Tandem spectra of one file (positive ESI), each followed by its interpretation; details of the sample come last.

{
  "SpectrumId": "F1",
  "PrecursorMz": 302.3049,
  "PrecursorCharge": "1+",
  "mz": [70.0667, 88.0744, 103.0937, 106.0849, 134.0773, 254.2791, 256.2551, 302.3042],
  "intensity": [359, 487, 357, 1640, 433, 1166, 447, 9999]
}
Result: Ion formula probably C18H40NO2+. Retention 23.4 min.

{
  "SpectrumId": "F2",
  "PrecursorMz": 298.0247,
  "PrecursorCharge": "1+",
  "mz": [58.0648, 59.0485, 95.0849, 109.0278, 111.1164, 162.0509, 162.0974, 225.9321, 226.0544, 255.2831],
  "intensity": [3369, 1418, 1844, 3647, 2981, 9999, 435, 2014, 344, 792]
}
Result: Low-mass fragments fit 95.0849 C7H11+, 59.0485 C3H7O+, 58.0648 C3H8N+. Formula: undetermined. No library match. Retention 23.7 min.

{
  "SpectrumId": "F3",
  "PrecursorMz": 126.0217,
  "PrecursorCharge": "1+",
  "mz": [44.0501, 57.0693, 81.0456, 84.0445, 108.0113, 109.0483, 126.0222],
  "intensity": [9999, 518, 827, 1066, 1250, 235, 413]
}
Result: Likely Taurine, NCCS(=O)(=O)O or a close isomer (C2H7NO3S, [M+H]+). Retention 24.2 min.
Chance of each structure for C2H7NO3S [M+H]+: 0.40 Taurine, NCCS(=O)(=O)O; 0.60 other
Peak formulas, by exact mass: 44.0501 C2H6N+; 108.0113 C2H6NO2S+; 126.0222 C2H8NO3S+ (precursor)

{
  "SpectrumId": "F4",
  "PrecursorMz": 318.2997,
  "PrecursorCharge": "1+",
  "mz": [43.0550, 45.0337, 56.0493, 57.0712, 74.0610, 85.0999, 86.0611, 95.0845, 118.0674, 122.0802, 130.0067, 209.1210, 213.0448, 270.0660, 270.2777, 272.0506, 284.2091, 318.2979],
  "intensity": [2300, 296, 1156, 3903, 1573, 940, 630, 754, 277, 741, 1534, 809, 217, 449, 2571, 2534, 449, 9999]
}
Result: The ion is C18H40NO3+. Retention 27.9 min.

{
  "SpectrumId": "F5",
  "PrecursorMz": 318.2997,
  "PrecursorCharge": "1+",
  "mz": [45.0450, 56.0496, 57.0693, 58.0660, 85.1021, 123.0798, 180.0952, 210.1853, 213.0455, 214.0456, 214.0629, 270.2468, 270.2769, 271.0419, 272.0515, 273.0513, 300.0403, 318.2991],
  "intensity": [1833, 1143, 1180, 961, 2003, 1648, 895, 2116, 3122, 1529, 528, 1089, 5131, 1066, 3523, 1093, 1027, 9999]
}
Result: Ion formula probably C18H40NO3+. This spectrum alone may not be enough to confirm it. Retention 29.4 min.

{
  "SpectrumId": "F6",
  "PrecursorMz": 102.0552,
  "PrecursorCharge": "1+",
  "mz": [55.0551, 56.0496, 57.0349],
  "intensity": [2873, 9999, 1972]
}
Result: The ion is C4H8NO2+. Retention 29.5 min.
Chance of each structure for C4H9NO3 [M+H-H2O]+: 0.30 threonine, CC(O)C(N)C(=O)O; 0.70 other
Peak formulas, by exact mass: 56.0496 C3H6N+

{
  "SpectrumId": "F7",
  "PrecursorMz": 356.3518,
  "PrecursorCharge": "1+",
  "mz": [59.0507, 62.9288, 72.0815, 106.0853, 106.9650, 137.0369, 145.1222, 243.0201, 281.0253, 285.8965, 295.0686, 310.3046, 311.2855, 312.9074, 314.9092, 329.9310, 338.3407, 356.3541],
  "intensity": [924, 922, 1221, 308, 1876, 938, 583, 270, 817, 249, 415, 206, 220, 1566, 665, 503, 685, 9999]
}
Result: Ion formula probably C22H46NO2+. Retention 31.0 min.

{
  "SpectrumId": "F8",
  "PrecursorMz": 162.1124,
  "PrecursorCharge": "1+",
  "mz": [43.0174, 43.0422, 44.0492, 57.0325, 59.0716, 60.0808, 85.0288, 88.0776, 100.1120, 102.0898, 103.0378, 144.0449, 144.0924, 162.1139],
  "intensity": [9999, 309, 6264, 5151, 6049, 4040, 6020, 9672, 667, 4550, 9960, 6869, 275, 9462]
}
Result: Mass differences fit C3H9N to 103.0378. Low-mass fragments fit 103.0378 C4H7O3+, 100.1120 C6H14N+, 60.0808 C3H10N+, 57.0325 C3H5O+, 44.0492 C2H6N+, 43.0174 C2H3O+. Formula: undetermined. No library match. Retention 36.2 min.

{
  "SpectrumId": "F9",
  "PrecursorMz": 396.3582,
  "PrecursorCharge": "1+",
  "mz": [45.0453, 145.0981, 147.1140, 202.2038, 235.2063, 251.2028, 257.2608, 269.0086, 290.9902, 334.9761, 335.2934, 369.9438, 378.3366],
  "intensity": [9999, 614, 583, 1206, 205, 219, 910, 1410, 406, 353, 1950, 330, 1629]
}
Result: Candidate ion formulas, none certain: C23H46N3O2+ 0.21. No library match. Retention 44.5 min.

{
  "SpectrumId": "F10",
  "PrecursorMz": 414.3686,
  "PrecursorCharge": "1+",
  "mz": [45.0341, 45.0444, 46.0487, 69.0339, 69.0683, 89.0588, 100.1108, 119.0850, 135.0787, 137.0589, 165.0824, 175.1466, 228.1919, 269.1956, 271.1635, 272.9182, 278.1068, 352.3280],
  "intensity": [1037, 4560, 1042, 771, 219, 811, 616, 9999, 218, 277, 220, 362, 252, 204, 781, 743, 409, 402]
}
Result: Low-mass fragments fit 119.0850 C9H11+, 89.0588 C4H9O2+, 69.0339 C4H5O+, 45.0341 C2H5O+. Candidate ion formulas, none certain: C23H48N3O3+ 0.43. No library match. Retention 47.6 min.

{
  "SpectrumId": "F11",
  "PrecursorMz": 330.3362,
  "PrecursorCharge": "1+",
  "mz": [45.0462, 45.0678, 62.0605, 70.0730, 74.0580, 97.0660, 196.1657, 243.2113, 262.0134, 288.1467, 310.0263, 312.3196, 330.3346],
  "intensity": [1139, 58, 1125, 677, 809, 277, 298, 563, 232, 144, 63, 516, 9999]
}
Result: Ion formula probably C20H44NO2+. Retention 48.9 min.

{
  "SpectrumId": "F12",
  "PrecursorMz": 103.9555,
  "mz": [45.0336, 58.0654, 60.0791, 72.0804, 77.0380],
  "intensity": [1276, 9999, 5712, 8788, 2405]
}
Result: Formula: undetermined. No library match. Retention 51.7 min.

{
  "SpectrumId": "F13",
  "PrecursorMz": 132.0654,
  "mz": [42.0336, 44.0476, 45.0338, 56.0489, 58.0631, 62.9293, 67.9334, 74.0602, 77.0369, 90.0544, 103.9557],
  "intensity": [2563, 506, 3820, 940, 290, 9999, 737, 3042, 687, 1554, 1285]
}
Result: Ion C5H10NO3+, likely [M+H]+ of C5H9NO3; structure open. Some main peaks are unassigned, so the spectrum may be mixed. Retention 52.4 min.

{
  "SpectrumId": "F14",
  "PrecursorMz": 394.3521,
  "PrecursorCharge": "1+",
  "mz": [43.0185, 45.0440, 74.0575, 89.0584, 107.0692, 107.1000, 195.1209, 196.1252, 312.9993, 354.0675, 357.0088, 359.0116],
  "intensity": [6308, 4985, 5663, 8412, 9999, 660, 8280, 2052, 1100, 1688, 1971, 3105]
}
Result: Ion formula probably C21H48NO5+. This spectrum alone may not be enough to confirm it. Retention 52.8 min.

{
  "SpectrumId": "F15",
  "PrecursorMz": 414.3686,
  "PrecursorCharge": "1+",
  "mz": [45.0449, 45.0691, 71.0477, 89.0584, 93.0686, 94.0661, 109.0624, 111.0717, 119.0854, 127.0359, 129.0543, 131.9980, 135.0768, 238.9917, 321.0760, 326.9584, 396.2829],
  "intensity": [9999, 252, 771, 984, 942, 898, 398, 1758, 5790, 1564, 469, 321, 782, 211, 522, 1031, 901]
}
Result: Low-mass fragments fit 119.0854 C9H11+. Candidate ion formulas, none certain: C23H48N3O3+ 0.26. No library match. Retention 52.9 min.

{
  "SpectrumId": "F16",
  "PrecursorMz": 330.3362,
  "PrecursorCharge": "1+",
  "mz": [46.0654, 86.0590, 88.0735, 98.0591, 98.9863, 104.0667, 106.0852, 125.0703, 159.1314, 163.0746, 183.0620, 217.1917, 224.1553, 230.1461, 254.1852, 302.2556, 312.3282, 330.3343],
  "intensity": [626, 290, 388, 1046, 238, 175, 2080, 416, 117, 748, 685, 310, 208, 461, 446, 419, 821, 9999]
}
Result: The ion is C20H44NO2+. Retention 53.2 min.

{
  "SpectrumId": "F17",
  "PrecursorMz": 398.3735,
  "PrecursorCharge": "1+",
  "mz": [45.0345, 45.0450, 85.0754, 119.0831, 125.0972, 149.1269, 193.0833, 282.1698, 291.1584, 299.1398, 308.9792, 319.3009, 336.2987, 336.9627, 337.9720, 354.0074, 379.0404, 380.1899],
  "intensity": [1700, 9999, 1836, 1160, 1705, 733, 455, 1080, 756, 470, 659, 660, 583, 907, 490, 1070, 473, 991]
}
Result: Low-mass fragments fit 85.0754 C4H9N2+. Candidate ion formulas, none certain: C23H48N3O2+ 0.09. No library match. Retention 60.4 min.

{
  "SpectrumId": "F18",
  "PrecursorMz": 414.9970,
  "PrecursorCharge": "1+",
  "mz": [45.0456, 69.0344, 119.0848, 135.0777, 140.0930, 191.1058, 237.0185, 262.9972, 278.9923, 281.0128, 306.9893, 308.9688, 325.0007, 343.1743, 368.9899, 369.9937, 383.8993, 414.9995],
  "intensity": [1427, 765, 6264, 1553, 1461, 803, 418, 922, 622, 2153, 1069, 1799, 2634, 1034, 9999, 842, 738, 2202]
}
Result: Mass differences fit CH2O2 to 368.9899. Low-mass fragments fit 119.0848 C9H11+. Formula: undetermined. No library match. Retention 62.9 min.

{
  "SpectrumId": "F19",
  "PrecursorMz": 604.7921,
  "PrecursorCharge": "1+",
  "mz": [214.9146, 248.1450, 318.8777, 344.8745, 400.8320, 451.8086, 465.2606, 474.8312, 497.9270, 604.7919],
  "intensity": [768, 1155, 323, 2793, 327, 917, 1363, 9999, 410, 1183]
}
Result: Likely inorganic or metal-containing ion. Retention 63.1 min.

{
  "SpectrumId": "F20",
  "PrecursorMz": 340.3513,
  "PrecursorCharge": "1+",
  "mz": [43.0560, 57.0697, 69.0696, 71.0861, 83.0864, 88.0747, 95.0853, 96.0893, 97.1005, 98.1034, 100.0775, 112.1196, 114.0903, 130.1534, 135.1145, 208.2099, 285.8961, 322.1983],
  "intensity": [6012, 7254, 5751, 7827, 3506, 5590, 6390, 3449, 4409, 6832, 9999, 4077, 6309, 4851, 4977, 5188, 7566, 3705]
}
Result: Low-mass fragments fit 97.1005 C7H13+, 95.0853 C7H11+, 88.0747 C4H10NO+, 71.0861 C5H11+, 69.0696 C5H9+, 57.0697 C4H9+. Formula: undetermined. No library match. Retention 105.2 min.

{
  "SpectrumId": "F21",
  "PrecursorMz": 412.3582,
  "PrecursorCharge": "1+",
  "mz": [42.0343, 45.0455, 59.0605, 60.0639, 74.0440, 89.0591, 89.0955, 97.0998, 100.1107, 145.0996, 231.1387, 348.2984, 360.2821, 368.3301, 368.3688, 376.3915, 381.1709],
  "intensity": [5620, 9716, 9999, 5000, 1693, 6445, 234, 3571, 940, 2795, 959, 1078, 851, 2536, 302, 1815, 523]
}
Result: Low-mass fragments fit 89.0591 C4H9O2+, 59.0605 C2H7N2+, 42.0343 C2H4N+. Commonly read as 89.0591 (polyethylene glycol unit), though other structures fit. Formula: undetermined. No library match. Retention 117.0 min.

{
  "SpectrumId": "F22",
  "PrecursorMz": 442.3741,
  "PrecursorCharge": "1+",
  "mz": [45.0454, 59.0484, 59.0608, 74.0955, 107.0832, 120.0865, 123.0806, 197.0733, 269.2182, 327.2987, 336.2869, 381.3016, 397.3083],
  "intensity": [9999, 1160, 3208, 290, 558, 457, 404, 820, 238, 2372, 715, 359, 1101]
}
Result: Low-mass fragments fit 59.0608 C2H7N2+, 59.0484 C3H7O+. Formula: undetermined. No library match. Retention 119.6 min.

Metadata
Sample origin: Homo sapiens
Mass spectrometer: 6545 Q-TOF LC/MS
Sample: dose: 2 uL injection
Title: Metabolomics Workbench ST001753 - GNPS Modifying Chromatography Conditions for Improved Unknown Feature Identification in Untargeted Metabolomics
